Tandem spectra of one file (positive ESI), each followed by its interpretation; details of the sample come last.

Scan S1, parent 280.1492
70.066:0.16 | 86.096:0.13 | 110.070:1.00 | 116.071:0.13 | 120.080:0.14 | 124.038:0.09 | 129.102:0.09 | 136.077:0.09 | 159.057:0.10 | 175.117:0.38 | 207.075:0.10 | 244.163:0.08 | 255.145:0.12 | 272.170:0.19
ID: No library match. Formula: undetermined. Low-mass fragments fit 129.102 C6H13N2O+, 120.080 C8H10N+, 86.096 C5H12N+. Elutes at 2.6 min.

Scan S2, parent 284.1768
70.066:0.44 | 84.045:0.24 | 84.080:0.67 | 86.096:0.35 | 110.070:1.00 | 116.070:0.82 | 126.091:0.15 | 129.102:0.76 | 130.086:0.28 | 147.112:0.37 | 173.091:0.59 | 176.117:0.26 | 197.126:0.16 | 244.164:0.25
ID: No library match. Formula: undetermined. Low-mass fragments fit 86.096 C5H12N+, 84.080 C5H10N+, 84.045 C4H6NO+. Often a marker: 86.096 (leucine or isoleucine immonium), 84.080 (lysine or pipecolate immonium), 84.045 (glutamate or glutamine fragment); isomers are possible. Elutes at 2.6 min.

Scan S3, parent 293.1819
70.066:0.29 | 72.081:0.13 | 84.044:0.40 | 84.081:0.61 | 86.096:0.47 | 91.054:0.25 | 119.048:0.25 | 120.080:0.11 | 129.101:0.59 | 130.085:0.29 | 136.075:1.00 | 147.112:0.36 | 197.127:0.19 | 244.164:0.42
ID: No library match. Formula: undetermined. Low-mass fragments fit 147.112 C6H15N2O2+, 91.054 C7H7+, 86.096 C5H12N+, 84.081 C5H10N+, 84.044 C4H6NO+, 72.081 C4H10N+. Often a marker: 91.054 (benzyl or tropylium), 86.096 (leucine or isoleucine immonium), 84.081 (lysine or pipecolate immonium); isomers are possible. Elutes at 2.6 min.

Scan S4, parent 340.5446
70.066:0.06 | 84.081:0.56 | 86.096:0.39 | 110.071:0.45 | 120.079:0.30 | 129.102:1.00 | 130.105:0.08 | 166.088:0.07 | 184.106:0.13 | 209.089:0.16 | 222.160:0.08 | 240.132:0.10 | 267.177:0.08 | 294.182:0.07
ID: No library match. Formula: undetermined. Low-mass fragments fit 110.071 C5H8N3+, 86.096 C5H12N+, 84.081 C5H10N+. Often a marker: 110.071 (histidine immonium), 86.096 (leucine or isoleucine immonium), 84.081 (lysine or pipecolate immonium); isomers are possible. Elutes at 2.6 min.

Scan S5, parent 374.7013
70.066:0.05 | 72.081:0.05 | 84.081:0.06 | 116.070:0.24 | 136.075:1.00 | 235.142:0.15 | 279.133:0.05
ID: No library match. Formula: undetermined. Low-mass fragments fit 116.070 C5H10NO2+, 84.081 C5H10N+, 72.081 C4H10N+. Elutes at 2.6 min.

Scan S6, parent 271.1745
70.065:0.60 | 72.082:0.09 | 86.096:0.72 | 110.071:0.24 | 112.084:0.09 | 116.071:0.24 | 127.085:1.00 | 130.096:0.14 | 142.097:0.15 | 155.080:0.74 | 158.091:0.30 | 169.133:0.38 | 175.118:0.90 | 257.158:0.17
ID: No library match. Formula: undetermined. Low-mass fragments fit 142.097 C6H12N3O+, 116.071 C5H10NO2+, 110.071 C5H8N3+, 86.096 C5H12N+, 70.065 C4H8N+. Often a marker: 110.071 (histidine immonium), 86.096 (leucine or isoleucine immonium), 70.065 (proline immonium); isomers are possible. Elutes at 2.6 min.

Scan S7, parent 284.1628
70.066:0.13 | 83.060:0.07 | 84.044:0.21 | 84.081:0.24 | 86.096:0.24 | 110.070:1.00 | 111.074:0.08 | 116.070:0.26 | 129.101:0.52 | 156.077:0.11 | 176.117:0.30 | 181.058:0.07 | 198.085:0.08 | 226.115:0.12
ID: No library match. Formula: undetermined. Low-mass fragments fit 110.070 C5H8N3+, 86.096 C5H12N+, 84.081 C5H10N+, 84.044 C4H6NO+, 83.060 C4H7N2+. Often a marker: 110.070 (histidine immonium), 86.096 (leucine or isoleucine immonium), 84.081 (lysine or pipecolate immonium); isomers are possible. Elutes at 2.6 min.

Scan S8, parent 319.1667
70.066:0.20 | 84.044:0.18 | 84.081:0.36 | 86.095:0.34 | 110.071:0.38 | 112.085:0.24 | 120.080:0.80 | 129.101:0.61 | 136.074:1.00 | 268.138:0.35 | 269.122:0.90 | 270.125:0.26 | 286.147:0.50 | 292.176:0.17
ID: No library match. Formula: undetermined. Low-mass fragments fit 110.071 C5H8N3+, 84.081 C5H10N+, 84.044 C4H6NO+, 70.066 C4H8N+. Often a marker: 110.071 (histidine immonium), 84.081 (lysine or pipecolate immonium), 84.044 (glutamate or glutamine fragment); isomers are possible. Elutes at 2.6 min.

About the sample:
Source given for the study: food metagenome
Acquired on: maXis
Preparation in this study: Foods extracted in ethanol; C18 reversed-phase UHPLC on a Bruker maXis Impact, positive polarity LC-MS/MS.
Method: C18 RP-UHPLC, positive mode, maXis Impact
Extract: ethanol
Dose: 10x dilution
Material: food
Study: FOOD Project - Plate 1
